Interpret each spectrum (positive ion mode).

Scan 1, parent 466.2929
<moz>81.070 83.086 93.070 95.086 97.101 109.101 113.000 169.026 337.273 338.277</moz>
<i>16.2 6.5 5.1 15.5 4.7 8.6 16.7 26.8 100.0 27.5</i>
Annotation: Tentatively CCCCCC=CCC=CCCCCCCCC(=O)OCC(O)COP(=O)(O)OC or a related isomer (C22H41O7P, [M+NH4]+). Observed at 5.2 min.
Peak formulas, by exact mass: m/z 81.070 C6H9+; m/z 83.086 C6H11+; m/z 93.070 C7H9+; m/z 95.086 C7H11+; m/z 97.101 C7H13+; m/z 109.101 C8H13+; m/z 113.000 CH6O4P+; m/z 169.026 C4H10O5P+; m/z 337.273 C21H37O3+ (loss of CH8NO4P)
Chance of each structure for C22H41O7P [M+NH4]+: CCCCCC=CCC=CCCCCCCCC(=O)OCC(O)COP(=O)(O)OC 52%; CCCCCC=CCC=CCCCCCCCC(=O)OC(CO)COP(=O)(O)OC (in silico) 4%; not listed 44%

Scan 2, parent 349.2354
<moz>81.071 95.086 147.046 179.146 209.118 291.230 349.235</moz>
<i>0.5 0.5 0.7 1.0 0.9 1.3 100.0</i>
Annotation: Ion formula probably C19H34NaO4+. Observed at 5.3 min.
Peak formulas, by exact mass: m/z 81.071 C6H9+; m/z 95.086 C7H11+; m/z 209.118 C12H17O3+ (loss of C7H17NaO); m/z 291.230 C17H32NaO2+ (loss of C2H2O2); m/z 349.235 C19H34NaO4+ precursor

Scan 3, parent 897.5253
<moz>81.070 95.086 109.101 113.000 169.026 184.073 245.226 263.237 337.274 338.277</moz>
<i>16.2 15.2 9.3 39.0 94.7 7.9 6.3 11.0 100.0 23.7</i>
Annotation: Ion C44H83O14P2+, likely [2M+H]+ of C22H41O7P; structure open. This ion alone may not settle the call. Observed at 5.3 min.
Peak formulas, by exact mass: m/z 81.070 C6H9+; m/z 95.086 C7H11+; m/z 109.101 C8H13+; m/z 113.000 CH6O4P+; m/z 169.026 C4H10O5P+; m/z 245.226 C18H29+; m/z 263.237 C18H31O+; m/z 337.274 C21H37O3+

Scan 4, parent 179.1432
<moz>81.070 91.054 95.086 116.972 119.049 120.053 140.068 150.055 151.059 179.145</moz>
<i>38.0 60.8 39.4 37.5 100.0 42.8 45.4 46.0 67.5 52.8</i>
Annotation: Composition C12H19O+; not identified further. A better scan would help confirm this. Observed at 5.3 min.

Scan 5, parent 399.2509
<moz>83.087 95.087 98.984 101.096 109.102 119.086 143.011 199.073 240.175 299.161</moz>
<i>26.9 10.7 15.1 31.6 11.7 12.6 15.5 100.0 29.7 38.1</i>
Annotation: Likely Tri(butoxyethyl)phosphate, CCCCOCCOP(=O)(OCCOCCCC)OCCOCCCC (C18H39O7P, [M+H]+). Observed at 5.3 min.
Peak formulas, by exact mass: m/z 83.087 C6H11+; m/z 95.087 C7H11+; m/z 98.984 H4O4P+; m/z 101.096 C6H13O+ (piece *CCOCCCC); m/z 119.086 C9H11+; m/z 143.011 C2H8O5P+; m/z 199.073 C6H16O5P+; m/z 299.161 C12H28O6P+ (piece *OP(=O)(OCCOCCCC)OCCOCCCC)
Chance of each structure for C18H39O7P [M+H]+: Tri(butoxyethyl)phosphate, CCCCOCCOP(=O)(OCCOCCCC)OCCOCCCC 88%; not listed 12%

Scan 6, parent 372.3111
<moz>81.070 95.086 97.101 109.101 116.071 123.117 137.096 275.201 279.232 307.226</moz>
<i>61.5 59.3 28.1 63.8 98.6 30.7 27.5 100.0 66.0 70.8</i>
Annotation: Composition C21H42NO4+; not identified further. Observed at 5.3 min.
Peak formulas, by exact mass: m/z 81.070 C6H9+; m/z 95.086 C7H11+; m/z 97.101 C7H13+; m/z 109.101 C8H13+; m/z 123.117 C9H15+; m/z 137.096 C9H13O+; m/z 279.232 C18H31O2+ (loss of C3H11NO2)

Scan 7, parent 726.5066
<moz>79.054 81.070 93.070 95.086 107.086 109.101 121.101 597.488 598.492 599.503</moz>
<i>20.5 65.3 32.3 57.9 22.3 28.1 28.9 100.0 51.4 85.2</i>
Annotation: Ion formula probably C38H74NNaO8P+. This ion alone may not settle the call. Observed at 5.3 min.
Peak formulas, by exact mass: m/z 79.054 C6H7+; m/z 81.070 C6H9+; m/z 93.070 C7H9+; m/z 95.086 C7H11+; m/z 107.086 C8H11+; m/z 109.101 C8H13+; m/z 121.101 C9H13+; m/z 598.492 C33H70NNaO4P+ (loss of C5H4O4); m/z 599.503 C37H68NaO4+ (loss of CH6NO4P)

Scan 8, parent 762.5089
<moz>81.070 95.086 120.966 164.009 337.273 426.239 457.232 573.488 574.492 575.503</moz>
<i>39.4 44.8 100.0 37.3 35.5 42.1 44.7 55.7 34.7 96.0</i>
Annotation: Ion formula probably C41H74NNaO8P+. A better scan would help confirm this. Observed at 5.3 min.
Peak formulas, by exact mass: m/z 81.070 C6H9+; m/z 95.086 C7H11+; m/z 164.009 C2H8NNaO4P+; m/z 457.232 C21H39NaO7P+

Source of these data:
Species: Zea mays with Bacillus subtilis
Acquired on: Q-Exactive
Preparation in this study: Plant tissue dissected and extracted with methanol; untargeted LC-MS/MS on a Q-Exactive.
Material: corn plant tissue
Extract: methanol
Treatment: Bacillus subtilis inoculation
Dataset: Corn-Bacillus Interaction V
